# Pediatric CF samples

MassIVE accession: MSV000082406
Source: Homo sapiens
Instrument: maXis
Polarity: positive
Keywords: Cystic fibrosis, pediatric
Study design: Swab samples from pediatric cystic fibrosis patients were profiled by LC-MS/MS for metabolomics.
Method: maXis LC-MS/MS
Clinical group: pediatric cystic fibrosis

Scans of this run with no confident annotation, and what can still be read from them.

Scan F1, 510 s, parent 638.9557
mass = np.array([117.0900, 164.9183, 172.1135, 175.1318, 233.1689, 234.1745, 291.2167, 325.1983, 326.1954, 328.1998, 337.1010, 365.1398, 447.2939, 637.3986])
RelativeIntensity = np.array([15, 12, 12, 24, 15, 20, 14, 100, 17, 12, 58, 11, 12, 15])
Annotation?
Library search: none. Formula: undetermined.

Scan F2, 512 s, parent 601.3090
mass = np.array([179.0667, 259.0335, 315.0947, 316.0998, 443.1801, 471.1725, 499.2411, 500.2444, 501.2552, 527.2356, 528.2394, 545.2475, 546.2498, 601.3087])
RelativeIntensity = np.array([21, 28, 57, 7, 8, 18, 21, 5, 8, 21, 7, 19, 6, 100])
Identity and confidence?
Likely formula C28H51O10P ([M+Na]+, ion C28H51NaO10P+).
Peaks:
  601.3087 C28H51NaO10P+ (precursor)
  545.2475 C24H43NaO10P+ (C4H8 lost)
  527.2356 C24H41NaO9P+ (C4H10O lost)
  501.2552 C23H43NaO8P+
  499.2411 C23H41NaO8P+
  471.1725 C20H33NaO9P+
  443.1801 C19H33NaO8P+
  315.0947 C12H21NaO6P+
  259.0335 C8H13NaO6P+
  179.0667 C8H12NaO3+

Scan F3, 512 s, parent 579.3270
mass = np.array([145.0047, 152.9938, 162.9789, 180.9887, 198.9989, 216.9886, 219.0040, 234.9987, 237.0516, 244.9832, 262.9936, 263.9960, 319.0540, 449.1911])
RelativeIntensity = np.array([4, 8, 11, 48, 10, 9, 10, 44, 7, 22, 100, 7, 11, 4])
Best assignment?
Ion formula probably C28H52O10P+.
Peaks:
  449.1911 C20H34O9P+
  262.9936 C8H8O8P+
  244.9832 C8H6O7P+
  237.0516 C8H14O6P+
  234.9987 C7H8O7P+
  219.0040 C7H8O6P+
  216.9886 C7H6O6P+
  198.9989 C4H8O7P+
  180.9887 C4H6O6P+
  162.9789 C4H4O5P+
  152.9938 C3H6O5P+

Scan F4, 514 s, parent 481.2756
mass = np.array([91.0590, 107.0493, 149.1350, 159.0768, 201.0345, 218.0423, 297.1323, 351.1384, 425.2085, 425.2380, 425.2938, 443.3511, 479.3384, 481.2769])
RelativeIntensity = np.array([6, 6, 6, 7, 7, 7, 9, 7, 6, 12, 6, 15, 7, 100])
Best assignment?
Ion formula probably C24H42NaO8+. Another ion of the same compound would help confirm this.

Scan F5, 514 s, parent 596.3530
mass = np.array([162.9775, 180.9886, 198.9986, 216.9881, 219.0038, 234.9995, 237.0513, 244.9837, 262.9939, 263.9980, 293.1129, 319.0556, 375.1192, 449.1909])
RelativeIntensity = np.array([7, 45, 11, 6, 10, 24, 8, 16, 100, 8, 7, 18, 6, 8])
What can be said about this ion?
Ion formula probably C28H55NO10P+.
Peaks:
  319.0556 C12H16O8P+
  293.1129 C12H22O6P+
  262.9939 C8H8O8P+
  244.9837 C8H6O7P+
  237.0513 C8H14O6P+
  234.9995 C7H8O7P+
  219.0038 C7H8O6P+
  216.9881 C7H6O6P+
  198.9986 C4H8O7P+
  180.9886 C4H6O6P+

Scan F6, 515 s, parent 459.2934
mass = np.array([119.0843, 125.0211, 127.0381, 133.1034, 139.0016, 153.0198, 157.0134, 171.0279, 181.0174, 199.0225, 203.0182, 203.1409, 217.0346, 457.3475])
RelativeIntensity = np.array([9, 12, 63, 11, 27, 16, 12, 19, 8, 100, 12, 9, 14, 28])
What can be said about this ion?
Ion formula probably C24H43O8+.
Peaks:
  217.0346 C8H9O7+
  203.0182 C7H7O7+
  199.0225 C8H7O6+
  171.0279 C7H7O5+
  157.0134 C6H5O5+
  127.0381 C6H7O3+
  119.0843 C9H11+

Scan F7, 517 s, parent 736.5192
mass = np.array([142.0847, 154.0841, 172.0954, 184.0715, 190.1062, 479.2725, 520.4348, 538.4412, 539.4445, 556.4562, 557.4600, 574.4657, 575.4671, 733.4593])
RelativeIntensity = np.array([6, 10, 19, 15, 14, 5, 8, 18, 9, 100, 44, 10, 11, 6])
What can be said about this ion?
Likely formula C38H73NO12 ([M+H]+, ion C38H74NO12+).
Peaks:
  575.4671 C36H63O5+
  574.4657 C32H64NO7+
  556.4562 C32H62NO6+
  539.4445 C36H59O3+
  190.1062 C8H16NO4+
  184.0715 C9H12O4+•
  172.0954 C8H14NO3+
Candidates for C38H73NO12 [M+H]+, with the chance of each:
  CCCCCCCCCCCCCCCCCCCCCCC(O)C(=O)NC(COC1OC(CO)C(O)C(O)C1O)C(O)C(O)CCCC(=O)O (in silico) 13%
  something else 87%

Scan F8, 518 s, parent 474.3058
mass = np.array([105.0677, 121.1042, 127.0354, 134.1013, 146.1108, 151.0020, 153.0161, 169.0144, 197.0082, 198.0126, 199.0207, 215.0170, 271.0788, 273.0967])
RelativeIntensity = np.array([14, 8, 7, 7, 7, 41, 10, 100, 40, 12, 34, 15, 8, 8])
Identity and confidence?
Ion formula probably C24H44NO8+.
Peaks:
  273.0967 C12H17O7+
  215.0170 C8H7O7+
  197.0082 C8H5O6+

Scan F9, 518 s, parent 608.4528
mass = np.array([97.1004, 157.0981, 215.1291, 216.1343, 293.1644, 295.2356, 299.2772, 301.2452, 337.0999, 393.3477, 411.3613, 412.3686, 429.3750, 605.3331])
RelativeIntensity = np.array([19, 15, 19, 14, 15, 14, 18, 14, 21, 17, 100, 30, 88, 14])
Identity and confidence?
Ion formula probably C35H62NO7+. This scan alone may not settle the call.

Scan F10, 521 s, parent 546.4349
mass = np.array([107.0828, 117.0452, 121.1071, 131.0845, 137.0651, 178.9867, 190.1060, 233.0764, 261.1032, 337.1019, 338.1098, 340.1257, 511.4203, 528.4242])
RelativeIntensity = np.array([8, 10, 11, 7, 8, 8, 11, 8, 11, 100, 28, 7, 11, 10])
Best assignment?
Ion formula probably C30H60NO7+. Some main peaks are unassigned, so the spectrum may be mixed.

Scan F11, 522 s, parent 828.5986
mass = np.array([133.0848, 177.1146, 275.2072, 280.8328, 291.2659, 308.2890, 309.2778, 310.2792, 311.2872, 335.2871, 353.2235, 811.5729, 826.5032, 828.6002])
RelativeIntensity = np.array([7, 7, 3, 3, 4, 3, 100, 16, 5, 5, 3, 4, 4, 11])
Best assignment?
Tentatively CCCCCCCCC=CCCCCCCCC(=O)OCCOCCOCCOCCOCCOCCOCCOCCOCCOCCOCCOCCO or a related isomer (C42H82O14, [M+NH4]+).
Peaks:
  828.6002 C42H86NO14+ (precursor)
  309.2778 C20H37O2+
  133.0848 C6H13O3+
Candidates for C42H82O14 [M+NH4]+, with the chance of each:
  CCCCCCCCC=CCCCCCCCC(=O)OCCOCCOCCOCCOCCOCCOCCOCCOCCOCCOCCOCCO 53%
  CCCCCCCCC=CCCCCCCCC(=O)C(O)COCCOCCOCCOCCOCCOCCOCCOCCOCCOCCOCCO 5%
  something else 42%

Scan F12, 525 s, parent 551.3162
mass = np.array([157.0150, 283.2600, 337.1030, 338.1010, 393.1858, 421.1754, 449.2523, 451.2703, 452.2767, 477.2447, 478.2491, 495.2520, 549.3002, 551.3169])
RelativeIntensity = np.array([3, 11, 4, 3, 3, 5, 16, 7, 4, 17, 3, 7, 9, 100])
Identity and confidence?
Ion formula probably C28H48NaO9+. Another ion of the same compound would help confirm this.

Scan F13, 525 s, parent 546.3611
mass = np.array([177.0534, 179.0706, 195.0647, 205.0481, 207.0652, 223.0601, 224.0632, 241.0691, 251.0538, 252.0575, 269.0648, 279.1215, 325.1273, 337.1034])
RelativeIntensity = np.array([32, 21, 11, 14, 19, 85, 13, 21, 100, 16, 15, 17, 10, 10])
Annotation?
Likely formula C28H48O9 ([M+NH4]+, ion C28H52NO9+).
Peaks:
  279.1215 C15H19O5+
  269.0648 C12H13O7+
  251.0538 C12H11O6+
  241.0691 C11H13O6+
  223.0601 C11H11O5+
  207.0652 C11H11O4+
  205.0481 C11H9O4+
  195.0647 C10H11O4+
  179.0706 C10H11O3+
  177.0534 C10H9O3+

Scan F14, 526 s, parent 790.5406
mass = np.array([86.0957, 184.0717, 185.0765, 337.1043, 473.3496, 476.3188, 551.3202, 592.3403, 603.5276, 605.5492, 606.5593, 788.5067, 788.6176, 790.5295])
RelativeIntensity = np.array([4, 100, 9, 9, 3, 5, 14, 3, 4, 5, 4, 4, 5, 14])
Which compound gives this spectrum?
Ion formula probably C45H77NO8P+. This scan alone may not settle the call.
Peaks:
  790.5295 C45H77NO8P+ (precursor)
  605.5492 C39H73O4+
  184.0717 C9H12O4+•
  86.0957 C5H12N+

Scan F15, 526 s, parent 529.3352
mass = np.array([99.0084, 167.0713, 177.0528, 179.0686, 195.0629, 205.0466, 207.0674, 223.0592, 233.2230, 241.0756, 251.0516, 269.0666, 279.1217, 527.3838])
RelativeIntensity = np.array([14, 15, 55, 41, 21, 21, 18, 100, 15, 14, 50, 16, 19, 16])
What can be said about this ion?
Ion formula probably C28H49O9+. Another ion of the same compound would help confirm this.

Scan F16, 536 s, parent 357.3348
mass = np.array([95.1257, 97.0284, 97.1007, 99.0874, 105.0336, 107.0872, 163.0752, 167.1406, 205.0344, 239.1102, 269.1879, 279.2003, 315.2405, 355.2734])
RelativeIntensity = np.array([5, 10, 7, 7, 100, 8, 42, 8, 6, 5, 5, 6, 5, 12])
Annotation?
Ion formula probably C22H45O3+. This scan alone may not settle the call.

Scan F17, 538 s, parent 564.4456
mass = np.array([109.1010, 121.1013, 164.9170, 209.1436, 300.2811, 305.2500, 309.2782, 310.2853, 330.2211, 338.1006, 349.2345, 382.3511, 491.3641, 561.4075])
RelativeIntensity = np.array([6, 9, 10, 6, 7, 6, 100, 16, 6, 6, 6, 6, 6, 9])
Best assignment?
Ion formula probably C30H62NO8+.
Peaks:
  309.2782 C20H37O2+
  121.1013 C9H13+
  109.1010 C8H13+

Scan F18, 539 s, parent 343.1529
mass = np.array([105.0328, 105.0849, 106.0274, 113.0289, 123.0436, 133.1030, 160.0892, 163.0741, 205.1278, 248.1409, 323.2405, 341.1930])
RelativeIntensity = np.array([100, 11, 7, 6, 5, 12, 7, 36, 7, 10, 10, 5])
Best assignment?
[M+H]+ of C20H22O5; probably Di(propylene glycol) dibenzoate, CC(COCC(C)OC(=O)c1ccccc1)OC(=O)c1ccccc1 or a near isomer. Class: Benzene and substituted derivatives.
Peaks:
  163.0741 C10H11O2+
  123.0436 C7H7O2+
  105.0328 C7H5O+
Candidates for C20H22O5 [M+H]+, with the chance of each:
  Di(propylene glycol) dibenzoate, CC(COCC(C)OC(=O)c1ccccc1)OC(=O)c1ccccc1 29%
  2-(2-benzoyloxypropoxy)propyl benzoate, CC(COC(=O)c1ccccc1)OCC(C)OC(=O)c1ccccc1 15%
  3-(3-benzoyloxypropoxy)propyl benzoate, O=C(OCCCOCCCOC(=O)c1ccccc1)c1ccccc1 11%
  2-(1-benzoyloxypropan-2-yloxy)propyl benzoate, CC(COC(=O)c1ccccc1)OC(C)COC(=O)c1ccccc1 6%
  something else 39%

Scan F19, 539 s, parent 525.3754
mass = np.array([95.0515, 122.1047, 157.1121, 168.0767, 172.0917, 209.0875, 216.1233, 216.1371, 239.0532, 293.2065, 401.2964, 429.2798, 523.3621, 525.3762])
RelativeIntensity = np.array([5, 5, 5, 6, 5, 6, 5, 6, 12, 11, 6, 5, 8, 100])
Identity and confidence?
Ion formula probably C28H54NaO7+. Another ion of the same compound would help confirm this.

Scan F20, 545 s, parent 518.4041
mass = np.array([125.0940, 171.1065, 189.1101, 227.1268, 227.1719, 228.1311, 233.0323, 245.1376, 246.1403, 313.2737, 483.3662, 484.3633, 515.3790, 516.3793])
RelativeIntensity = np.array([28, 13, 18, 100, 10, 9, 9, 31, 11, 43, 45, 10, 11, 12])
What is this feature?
Ion formula probably C28H56NO7+.
Peaks:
  484.3633 C27H50NO6+ (CH6O lost)
  483.3662 C28H51O6+ (H2O + NH3 lost)
  313.2737 C19H37O3+
  245.1376 C12H21O5+
  227.1268 C12H19O4+

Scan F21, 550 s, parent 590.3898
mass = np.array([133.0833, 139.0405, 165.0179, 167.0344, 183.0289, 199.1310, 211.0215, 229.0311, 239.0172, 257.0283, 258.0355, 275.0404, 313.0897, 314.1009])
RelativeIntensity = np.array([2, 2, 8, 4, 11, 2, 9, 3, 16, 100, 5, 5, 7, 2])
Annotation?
Ion formula probably C30H56NO10+.
Peaks:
  313.0897 C14H17O8+
  275.0404 C10H11O9+
  257.0283 C10H9O8+
  239.0172 C10H7O7+
  183.0289 C8H7O5+
  165.0179 C8H5O4+

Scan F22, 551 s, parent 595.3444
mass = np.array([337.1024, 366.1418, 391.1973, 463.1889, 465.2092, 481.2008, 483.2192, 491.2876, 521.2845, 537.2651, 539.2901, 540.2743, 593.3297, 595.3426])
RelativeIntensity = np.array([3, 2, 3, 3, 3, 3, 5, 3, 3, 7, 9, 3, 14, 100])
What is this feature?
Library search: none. Formula: undetermined.

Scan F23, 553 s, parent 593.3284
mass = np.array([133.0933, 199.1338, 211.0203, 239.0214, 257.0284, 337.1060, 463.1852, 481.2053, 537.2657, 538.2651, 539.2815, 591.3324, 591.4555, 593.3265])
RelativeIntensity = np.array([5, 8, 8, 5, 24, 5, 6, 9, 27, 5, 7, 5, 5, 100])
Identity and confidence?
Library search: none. Formula: undetermined. Mass differences fit C4H8 to 537.2657.

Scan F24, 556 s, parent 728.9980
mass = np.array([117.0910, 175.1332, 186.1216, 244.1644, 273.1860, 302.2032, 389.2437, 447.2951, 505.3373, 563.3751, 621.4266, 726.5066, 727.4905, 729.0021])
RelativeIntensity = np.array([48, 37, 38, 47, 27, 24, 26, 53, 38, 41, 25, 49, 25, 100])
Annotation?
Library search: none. Formula: undetermined. Low-mass fragments fit 117.0910 C6H13O2+.

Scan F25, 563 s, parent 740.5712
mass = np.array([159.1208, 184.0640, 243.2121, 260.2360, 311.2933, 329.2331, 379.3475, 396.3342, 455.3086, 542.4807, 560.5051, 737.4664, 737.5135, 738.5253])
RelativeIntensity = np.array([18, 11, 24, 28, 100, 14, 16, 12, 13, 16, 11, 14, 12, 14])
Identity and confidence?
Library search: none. Formula: undetermined.

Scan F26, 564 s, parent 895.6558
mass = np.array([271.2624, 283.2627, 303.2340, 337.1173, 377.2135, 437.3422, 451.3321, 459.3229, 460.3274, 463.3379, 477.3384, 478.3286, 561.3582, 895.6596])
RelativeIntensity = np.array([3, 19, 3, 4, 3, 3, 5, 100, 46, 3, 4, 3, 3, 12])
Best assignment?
Ion formula probably C60H88NaO4+.
Peaks:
  895.6596 C60H88NaO4+ (precursor)
  337.1173 C22H18NaO2+
  283.2627 C18H35O2+

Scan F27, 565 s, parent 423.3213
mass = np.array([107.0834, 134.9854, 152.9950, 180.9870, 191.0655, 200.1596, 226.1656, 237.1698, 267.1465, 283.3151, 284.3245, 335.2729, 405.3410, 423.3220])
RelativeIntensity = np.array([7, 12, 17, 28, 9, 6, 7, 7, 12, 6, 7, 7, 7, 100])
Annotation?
Ion formula probably C27H44NaO2+. Another ion of the same compound would help confirm this.

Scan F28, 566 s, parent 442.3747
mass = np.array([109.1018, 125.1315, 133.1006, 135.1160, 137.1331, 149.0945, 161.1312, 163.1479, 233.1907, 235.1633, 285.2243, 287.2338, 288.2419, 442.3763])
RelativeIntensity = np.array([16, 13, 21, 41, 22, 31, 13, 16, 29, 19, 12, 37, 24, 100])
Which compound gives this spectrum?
Ion formula C30H49O2+; adduct and structure open. The selected precursor is its M+1 isotope peak.

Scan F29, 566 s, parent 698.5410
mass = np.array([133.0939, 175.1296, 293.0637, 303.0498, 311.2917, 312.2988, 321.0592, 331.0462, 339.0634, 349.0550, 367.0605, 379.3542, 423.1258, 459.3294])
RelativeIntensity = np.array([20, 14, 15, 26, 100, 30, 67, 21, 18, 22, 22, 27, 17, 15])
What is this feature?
Ion formula probably C36H76NO11+. This scan alone may not settle the call.
